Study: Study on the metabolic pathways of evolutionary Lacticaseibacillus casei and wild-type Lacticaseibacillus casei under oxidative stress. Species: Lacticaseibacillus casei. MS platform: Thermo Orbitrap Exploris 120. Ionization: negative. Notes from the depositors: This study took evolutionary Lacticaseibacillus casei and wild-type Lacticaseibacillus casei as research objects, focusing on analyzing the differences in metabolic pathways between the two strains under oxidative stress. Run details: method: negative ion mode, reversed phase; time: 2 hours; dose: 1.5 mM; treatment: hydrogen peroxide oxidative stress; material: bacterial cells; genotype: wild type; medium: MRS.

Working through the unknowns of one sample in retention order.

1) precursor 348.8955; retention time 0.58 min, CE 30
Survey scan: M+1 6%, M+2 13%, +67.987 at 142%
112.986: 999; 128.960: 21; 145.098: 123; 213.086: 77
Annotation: Reads as salt cluster ion (C5H3O8F3NaK2-). (p = 0.91)

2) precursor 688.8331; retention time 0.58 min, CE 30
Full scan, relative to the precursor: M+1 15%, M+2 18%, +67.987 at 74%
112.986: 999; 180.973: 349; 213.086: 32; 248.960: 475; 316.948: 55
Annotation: Likely inorganic or metal-containing ion. (p = 0.80)

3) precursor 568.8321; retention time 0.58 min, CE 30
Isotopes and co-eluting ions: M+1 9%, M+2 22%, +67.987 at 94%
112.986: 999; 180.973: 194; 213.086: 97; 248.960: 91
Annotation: Likely inorganic or metal-containing ion. (p = 0.80)

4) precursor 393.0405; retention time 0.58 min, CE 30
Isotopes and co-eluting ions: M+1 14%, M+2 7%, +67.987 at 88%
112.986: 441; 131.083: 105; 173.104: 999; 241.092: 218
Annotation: Low-mass fragments fit 173.104 C6H13N4O2-, 131.083 C5H11N2O2-.

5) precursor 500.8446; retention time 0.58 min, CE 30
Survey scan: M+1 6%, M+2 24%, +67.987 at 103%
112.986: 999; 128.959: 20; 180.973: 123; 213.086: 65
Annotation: Likely inorganic or metal-containing ion. (p = 0.80)

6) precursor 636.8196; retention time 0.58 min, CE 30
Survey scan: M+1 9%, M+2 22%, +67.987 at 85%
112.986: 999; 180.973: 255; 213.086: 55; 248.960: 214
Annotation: Likely inorganic or metal-containing ion. (p = 0.80)

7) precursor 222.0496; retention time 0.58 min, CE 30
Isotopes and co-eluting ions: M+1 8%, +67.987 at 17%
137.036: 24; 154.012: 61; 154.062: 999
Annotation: Tentatively histidine, NC(Cc1c[nH]cn1)C(=O)O (C6H9N3O2, [M-H+HCOONa]-). This ion alone may not settle the call. (p = 0.64).
Fragment ions: 154.062 = C6H8N3O2- (loss of CHNaO2) | 154.012 = C4H5NNaO4- (loss of C3H4N2)

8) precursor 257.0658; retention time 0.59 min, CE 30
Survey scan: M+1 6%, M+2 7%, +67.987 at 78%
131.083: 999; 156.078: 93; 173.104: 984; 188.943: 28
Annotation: Low-mass fragments fit 173.104 C6H13N4O2-.
